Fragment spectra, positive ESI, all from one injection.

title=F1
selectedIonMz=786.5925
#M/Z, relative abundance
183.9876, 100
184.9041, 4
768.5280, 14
Ion formula probably C44H85NO8P+. A better scan would help confirm this. Observed at 75.1 min.

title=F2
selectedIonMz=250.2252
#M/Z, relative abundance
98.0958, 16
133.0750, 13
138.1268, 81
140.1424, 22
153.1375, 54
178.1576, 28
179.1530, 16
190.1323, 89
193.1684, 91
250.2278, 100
By mass alone: 153.1375 C9H17N2+, 140.1424 C9H18N+, 138.1268 C9H16N+, 98.0958 C6H12N+. Observed at 75.2 min.

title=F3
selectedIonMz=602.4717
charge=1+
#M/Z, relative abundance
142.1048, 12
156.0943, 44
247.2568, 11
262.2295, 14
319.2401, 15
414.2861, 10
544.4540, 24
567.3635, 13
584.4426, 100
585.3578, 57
Ion formula probably C37H64NO5+. A better scan would help confirm this. Observed at 75.5 min.

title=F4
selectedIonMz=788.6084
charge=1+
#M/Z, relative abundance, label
184.0594, 100, C8H10NO4+
185.0283, 5, 
770.7198, 9, 
Ion C44H87NO8P+, likely [M+H]+ of C44H86NO8P; structure open. Likely class: Glycerophospholipids. Estimated probability 0.72. Observed at 75.8 min.

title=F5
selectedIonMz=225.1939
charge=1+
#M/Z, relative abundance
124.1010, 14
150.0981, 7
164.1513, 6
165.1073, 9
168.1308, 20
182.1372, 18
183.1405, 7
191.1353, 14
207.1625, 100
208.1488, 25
Composition C13H25N2O+; not identified further. A better scan would help confirm this. Observed at 76.0 min.

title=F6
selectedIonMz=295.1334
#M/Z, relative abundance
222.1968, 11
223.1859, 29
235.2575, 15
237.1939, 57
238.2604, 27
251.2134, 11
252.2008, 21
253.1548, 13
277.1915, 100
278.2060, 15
Reads as siloxane background ion. A better scan would help confirm this. Estimated probability 0.93. Observed at 76.3 min.

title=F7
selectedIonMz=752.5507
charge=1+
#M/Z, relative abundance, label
361.2365, 16, C22H33O4+
364.2393, 100, 
365.2076, 11, 
389.2700, 42, C27H35NO+•
390.2125, 7, 
391.3338, 5, C29H43+
392.2711, 68, 
611.5276, 29, 
734.6063, 37, 
Tentatively the lipid PE O-38:5 (C43H78NO7P, [M+H]+). Estimated probability 0.61. Observed at 76.8 min.

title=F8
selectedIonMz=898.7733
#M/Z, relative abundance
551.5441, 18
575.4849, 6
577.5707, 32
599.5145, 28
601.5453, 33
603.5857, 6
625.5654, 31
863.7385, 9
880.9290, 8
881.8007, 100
Ion formula probably C55H105NNaO6+. Another ion of the same compound would help confirm this. Observed at 76.9 min.

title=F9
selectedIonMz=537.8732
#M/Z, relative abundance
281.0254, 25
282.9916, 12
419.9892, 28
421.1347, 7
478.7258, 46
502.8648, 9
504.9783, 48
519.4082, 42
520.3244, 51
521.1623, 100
Reads as inorganic or metal-containing ion. A better scan would help confirm this. Estimated probability 0.78. Observed at 77.5 min.

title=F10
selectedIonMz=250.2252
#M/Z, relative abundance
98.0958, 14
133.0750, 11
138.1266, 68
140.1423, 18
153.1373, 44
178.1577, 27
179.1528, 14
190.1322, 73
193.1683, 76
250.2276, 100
By mass alone: 153.1373 C9H17N2+, 140.1423 C9H18N+, 138.1266 C9H16N+, 98.0958 C6H12N+. Observed at 77.6 min.

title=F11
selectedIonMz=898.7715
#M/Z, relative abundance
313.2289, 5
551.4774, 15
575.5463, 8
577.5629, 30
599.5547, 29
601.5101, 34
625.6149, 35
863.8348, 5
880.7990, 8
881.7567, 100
Ion formula probably C55H105NNaO6+. Another ion of the same compound would help confirm this. Observed at 78.0 min.

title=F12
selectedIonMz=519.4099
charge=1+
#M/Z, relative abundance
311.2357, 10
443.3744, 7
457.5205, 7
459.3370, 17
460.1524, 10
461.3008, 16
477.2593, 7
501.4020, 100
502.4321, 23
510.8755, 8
Ranked ion formulas (unconfirmed): C31H55N2O4+ (score 0.86, explains 28%). If right, neutral C31H54N2O4, [M+H]+. Losses from the precursor: H2O to 501.4020. Observed at 78.1 min.

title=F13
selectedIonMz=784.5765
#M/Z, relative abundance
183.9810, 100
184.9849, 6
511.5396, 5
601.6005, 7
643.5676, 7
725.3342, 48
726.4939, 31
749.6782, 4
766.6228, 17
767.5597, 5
Ion formula probably C42H84NNaO8P+. Another ion of the same compound would help confirm this. Observed at 78.1 min.

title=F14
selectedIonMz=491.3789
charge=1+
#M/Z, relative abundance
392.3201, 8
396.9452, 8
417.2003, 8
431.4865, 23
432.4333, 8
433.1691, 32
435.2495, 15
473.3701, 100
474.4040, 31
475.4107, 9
Ion formula probably C29H51N2O4+. Observed at 78.6 min.

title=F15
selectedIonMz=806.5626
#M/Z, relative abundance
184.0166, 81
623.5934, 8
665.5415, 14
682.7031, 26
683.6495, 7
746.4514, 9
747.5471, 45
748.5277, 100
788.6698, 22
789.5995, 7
Ion formula probably C46H81NO8P+. Observed at 78.8 min.

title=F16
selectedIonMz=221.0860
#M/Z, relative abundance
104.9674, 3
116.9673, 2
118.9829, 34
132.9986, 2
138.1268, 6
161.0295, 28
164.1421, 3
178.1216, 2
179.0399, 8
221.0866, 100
Losses from the precursor: C3H6 to 179.0399. Observed at 79.1 min.

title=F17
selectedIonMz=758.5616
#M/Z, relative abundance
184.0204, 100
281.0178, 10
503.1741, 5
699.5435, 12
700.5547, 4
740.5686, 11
Ion formula probably C42H81NO8P+. Observed at 79.3 min.

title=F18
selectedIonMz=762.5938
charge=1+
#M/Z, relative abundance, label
183.9398, 100, 
185.0306, 14, C7H7NO5+•
607.4434, 4, 
621.4779, 9, 
663.4683, 56, 
704.4962, 5, 
719.5027, 7, 
744.7769, 10, 
Likely the lipid PC 34:0 (C42H84NO8P, [M+H]+). Estimated probability 0.76. Observed at 79.4 min.

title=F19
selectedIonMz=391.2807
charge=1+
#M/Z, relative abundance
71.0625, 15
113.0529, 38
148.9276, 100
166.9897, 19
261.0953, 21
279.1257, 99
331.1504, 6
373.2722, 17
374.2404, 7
Ion formula probably C24H39O4+. Much of the strong signal is not assigned to this ion. Observed at 79.8 min.

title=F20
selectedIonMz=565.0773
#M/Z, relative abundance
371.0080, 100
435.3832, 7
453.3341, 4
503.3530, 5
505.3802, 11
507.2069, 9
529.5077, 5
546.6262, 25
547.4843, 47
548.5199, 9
Ion formula probably C16H27N2O16P2+. Observed at 80.3 min.

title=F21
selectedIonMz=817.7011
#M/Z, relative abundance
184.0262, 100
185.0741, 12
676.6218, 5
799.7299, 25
Ion formula probably C47H96N2O6P+. What was isolated is the M+2 isotope of that ion. Observed at 80.4 min.

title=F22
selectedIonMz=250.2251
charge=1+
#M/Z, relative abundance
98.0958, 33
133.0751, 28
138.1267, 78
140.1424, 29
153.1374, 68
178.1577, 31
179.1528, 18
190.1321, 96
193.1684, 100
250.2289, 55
By mass alone: 153.1374 C9H17N2+, 140.1424 C9H18N+, 138.1267 C9H16N+, 98.0958 C6H12N+. Observed at 80.7 min.

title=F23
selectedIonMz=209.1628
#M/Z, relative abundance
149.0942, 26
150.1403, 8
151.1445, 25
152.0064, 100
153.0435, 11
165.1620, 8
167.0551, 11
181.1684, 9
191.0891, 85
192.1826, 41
Composition C12H21N2O+; not identified further. A better scan would help confirm this. Much of the strong signal is not assigned to this ion. Observed at 80.8 min.

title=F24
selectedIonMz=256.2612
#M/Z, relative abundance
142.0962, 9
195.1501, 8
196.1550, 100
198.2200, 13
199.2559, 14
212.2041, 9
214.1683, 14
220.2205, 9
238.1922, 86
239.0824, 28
Ion formula probably C16H34NO+. Much of the strong signal is not assigned to this ion. Observed at 81.0 min.

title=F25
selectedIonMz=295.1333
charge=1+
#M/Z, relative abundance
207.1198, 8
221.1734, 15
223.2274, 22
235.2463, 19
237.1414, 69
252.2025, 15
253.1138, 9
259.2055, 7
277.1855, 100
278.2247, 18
Reads as siloxane background ion. A better scan would help confirm this. Estimated probability 0.93. Observed at 81.7 min.

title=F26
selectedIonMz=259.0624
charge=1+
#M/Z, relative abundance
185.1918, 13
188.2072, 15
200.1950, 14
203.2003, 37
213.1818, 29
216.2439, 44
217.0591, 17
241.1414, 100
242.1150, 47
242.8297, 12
Not annotated. Observed at 82.3 min.

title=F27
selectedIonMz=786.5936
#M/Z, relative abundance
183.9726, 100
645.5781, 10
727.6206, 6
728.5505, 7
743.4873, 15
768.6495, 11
Ion formula probably C44H85NO8P+. Much of the strong signal is not assigned to this ion. Observed at 82.7 min.

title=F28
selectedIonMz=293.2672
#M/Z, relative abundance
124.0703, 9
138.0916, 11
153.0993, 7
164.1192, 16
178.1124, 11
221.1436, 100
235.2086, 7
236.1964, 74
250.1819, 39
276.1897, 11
Composition C17H33N4+; not identified further. A better scan would help confirm this. Much of the strong signal is not assigned to this ion. Observed at 83.0 min.

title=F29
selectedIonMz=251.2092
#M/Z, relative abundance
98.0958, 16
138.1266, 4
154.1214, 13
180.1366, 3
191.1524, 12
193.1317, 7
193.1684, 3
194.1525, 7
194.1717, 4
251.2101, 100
Ranked ion formulas (unconfirmed): C15H27N2O+ (score 0.90, explains 83%). If right, neutral C15H26N2O, [M+H]+. If C15H27N2O+: fragments: 194.1525 C12H20NO+, 193.1684 C12H21N2+, 193.1317 C11H17N2O+, 191.1524 C12H19N2+, 180.1366 C11H18NO+, 154.1214 C9H16NO+, 138.1266 C9H16N+, 98.0958 C6H12N+. Observed at 83.1 min.

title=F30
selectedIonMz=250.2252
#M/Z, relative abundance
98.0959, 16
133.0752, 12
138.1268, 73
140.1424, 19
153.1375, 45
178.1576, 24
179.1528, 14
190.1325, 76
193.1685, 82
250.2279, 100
By mass alone: 153.1375 C9H17N2+, 140.1424 C9H18N+, 138.1268 C9H16N+, 98.0959 C6H12N+. Observed at 83.2 min.

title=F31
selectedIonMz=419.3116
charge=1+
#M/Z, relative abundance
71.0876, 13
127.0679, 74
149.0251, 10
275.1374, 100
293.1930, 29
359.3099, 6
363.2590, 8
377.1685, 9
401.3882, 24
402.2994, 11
Ion formula probably C26H43O4+. Much of the strong signal is not assigned to this ion. Observed at 83.4 min.

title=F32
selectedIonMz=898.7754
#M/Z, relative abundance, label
184.0038, 8, 
551.5247, 18, 
552.5408, 9, 
575.5492, 7, 
577.5325, 30, 
599.4862, 28, C36H66NNaO4+•
601.4842, 35, 
625.4829, 33, 
880.6827, 9, 
881.7706, 100, C55H104NNaO5+•
Ion formula probably C55H105NNaO6+. Another ion of the same compound would help confirm this. Estimated probability 0.80. Observed at 83.5 min.

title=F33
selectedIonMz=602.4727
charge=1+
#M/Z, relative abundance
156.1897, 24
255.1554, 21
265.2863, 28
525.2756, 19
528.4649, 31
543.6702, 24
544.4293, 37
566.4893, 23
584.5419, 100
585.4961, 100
Ion formula probably C37H64NO5+. A better scan would help confirm this. Much of the strong signal is not assigned to this ion. Observed at 83.9 min.

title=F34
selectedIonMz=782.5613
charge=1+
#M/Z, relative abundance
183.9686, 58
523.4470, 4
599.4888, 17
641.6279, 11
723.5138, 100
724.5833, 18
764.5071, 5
Tentatively the lipid PC 34:1 (C42H82NO8P, [M+Na]+). A better scan would help confirm this. Estimated probability 0.68. Observed at 84.0 min.

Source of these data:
Organism: Mus musculus
Preparation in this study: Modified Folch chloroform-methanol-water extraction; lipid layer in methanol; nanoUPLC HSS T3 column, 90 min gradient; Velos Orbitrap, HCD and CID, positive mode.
This injection: method: LC-MS/MS lipidomics, HSS T3 column, Velos Orbitrap, positive mode; strain: C57BL/6J; material: lung
Study: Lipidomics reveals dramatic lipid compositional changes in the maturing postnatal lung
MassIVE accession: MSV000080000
